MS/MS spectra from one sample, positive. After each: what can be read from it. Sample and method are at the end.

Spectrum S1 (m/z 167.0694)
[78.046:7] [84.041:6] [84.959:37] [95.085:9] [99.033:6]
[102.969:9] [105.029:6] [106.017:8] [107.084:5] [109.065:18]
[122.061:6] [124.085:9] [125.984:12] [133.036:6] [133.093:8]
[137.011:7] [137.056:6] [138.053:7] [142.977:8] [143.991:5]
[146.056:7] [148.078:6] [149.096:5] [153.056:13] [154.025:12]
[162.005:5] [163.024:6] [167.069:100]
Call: Best ion formula, uncertain: C9H11O3+. This scan alone may not settle the call. Retention 82 s.

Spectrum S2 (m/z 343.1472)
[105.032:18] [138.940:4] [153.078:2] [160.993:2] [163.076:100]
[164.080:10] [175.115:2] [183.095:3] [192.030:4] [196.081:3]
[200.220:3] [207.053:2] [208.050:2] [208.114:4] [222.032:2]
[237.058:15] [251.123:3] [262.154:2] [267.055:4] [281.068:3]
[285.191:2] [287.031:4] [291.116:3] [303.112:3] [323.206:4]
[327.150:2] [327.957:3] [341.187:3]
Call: Best ion formula, uncertain: C19H23N2O2S+. Confidence 0.61. Retention 84 s.
Assigned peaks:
105.032 = C7H5O+
163.076 = C10H11O2+ loss of C9H12N2S

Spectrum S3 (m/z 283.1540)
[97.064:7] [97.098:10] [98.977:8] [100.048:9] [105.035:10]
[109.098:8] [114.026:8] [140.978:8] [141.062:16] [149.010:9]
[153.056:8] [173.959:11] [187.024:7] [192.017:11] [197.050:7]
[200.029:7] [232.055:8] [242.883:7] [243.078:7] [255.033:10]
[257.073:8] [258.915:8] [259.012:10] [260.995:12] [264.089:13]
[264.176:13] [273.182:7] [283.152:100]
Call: Best ion formula, uncertain: C15H23O5+. This scan alone may not settle the call. Retention 92 s.

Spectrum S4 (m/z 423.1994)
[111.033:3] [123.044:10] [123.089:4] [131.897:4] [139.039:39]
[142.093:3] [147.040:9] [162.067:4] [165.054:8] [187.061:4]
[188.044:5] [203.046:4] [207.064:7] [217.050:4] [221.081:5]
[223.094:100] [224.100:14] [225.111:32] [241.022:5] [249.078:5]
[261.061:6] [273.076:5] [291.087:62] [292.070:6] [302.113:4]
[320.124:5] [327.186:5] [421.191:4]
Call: Best ion formula, uncertain: C20H32NaO8+. This spectrum alone may not be enough to confirm it. Confidence 0.68. Retention 93 s.
Assigned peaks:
123.044 = C7H7O2+
139.039 = C7H7O3+
165.054 = C9H9O3+
187.061 = C8H11O5+
207.064 = C11H11O4+
221.081 = C12H13O4+
223.094 = C10H16NaO4+
225.111 = C12H17O4+ loss of C8H15NaO4
261.061 = C10H13O8+ loss of C10H19Na

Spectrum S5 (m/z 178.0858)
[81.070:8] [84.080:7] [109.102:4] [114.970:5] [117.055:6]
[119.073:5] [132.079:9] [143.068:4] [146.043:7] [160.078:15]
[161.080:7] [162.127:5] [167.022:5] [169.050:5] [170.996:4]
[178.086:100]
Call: Ion C10H12NO2+, likely [M+H]+ of C10H11NO2; structure open. Retention 111 s.

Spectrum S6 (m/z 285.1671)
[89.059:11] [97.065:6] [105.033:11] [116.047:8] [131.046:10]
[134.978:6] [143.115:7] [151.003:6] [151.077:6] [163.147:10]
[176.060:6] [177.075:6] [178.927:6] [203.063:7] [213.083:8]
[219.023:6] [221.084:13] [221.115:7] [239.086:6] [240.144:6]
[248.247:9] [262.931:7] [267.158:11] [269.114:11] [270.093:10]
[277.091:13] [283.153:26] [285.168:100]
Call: By mass alone: 163.147 C12H19+, 89.059 C4H9O2+. Formula: undetermined. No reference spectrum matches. Retention 112 s.

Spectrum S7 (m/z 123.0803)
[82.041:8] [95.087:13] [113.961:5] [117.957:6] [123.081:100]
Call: Ion C8H11O+, likely [M+H]+ of C8H10O; structure open. Retention 121 s.

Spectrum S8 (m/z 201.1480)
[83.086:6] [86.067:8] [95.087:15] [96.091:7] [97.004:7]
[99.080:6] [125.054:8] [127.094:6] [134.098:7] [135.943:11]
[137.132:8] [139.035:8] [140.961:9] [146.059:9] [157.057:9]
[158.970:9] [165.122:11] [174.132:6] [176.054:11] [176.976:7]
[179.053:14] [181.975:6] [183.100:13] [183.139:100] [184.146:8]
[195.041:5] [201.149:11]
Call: Best ion formula, uncertain: C11H21O3+. Retention 130 s.

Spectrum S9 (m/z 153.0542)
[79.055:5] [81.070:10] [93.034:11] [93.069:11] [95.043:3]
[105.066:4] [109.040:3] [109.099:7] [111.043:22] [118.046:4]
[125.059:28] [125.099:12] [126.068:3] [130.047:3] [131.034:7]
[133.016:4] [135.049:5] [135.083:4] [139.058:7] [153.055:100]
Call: Ion C8H9O3+, likely [M+H]+ of C8H8O3; structure open. Retention 135 s.

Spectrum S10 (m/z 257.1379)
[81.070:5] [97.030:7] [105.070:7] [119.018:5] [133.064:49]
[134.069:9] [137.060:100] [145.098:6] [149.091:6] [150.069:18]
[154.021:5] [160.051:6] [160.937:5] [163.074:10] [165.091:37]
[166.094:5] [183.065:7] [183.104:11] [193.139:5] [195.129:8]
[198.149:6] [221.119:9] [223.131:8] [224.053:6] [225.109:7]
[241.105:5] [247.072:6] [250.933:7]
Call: Best ion formula, uncertain: C13H21O5+. This scan alone may not settle the call. Confidence 0.80. Retention 136 s.
Assigned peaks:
81.070 = C6H9+ loss of C7H12O5
105.070 = C8H9+ loss of C5H12O5
133.064 = C9H9O+ loss of C4H12O4
137.060 = C8H9O2+ loss of C5H12O3
163.074 = C10H11O2+ loss of C3H10O3
165.091 = C10H13O2+ loss of C3H8O3
183.065 = C9H11O4+ loss of C4H10O
241.105 = C12H17O5+ loss of CH4

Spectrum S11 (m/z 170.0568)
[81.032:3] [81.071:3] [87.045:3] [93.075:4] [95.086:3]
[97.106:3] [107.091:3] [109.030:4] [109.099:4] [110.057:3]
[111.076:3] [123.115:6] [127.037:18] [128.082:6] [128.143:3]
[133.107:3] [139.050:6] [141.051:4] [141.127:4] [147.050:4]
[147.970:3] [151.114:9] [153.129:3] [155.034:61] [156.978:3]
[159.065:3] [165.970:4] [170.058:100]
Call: By mass alone: 139.050 C6H7N2O2+. Formula: undetermined. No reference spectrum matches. Retention 149 s.

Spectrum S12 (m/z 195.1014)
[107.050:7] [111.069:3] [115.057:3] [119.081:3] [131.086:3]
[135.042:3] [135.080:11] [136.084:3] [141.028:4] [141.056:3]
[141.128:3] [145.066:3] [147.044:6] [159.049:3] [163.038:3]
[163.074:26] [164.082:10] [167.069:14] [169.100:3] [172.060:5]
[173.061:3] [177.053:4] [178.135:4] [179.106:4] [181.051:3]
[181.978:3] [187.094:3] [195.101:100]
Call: The ion is C11H15O3+. Retention 161 s.

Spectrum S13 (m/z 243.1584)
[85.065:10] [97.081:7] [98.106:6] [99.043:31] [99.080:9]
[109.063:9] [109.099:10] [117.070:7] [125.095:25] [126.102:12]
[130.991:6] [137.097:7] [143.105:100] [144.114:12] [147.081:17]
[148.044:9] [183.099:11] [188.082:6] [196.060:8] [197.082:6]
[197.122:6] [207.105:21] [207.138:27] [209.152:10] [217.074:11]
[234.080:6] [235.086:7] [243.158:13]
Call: Best ion formula, uncertain: C13H23O4+. This scan alone may not settle the call. Retention 163 s.

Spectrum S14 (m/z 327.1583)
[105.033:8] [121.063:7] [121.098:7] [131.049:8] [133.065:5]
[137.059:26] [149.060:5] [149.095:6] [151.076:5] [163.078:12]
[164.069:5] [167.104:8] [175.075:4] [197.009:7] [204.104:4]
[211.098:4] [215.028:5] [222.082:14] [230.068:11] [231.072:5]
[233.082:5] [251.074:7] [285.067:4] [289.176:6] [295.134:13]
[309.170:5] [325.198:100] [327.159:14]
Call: Best ion formula, uncertain: C20H23O4+. Some main peaks are unassigned, so the spectrum may be mixed. Retention 188 s.

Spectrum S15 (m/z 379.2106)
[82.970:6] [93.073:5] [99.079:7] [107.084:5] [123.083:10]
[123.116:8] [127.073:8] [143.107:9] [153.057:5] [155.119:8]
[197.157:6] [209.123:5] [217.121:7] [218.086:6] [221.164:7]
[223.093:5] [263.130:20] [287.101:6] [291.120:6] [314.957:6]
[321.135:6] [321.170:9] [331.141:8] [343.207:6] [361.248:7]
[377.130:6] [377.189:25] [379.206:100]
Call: By mass alone: 143.107 C8H15O2+, 123.116 C9H15+. Formula: undetermined. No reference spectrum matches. Retention 204 s.

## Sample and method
Source: Homo sapiens
MS platform: maXis
Preparation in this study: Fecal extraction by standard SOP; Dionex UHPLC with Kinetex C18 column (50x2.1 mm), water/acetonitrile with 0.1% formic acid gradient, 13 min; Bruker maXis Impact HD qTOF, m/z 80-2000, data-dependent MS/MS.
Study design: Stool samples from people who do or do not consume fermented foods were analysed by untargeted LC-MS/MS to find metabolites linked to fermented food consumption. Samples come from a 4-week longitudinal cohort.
Run details: material: feces
Project: Danone fermentation study
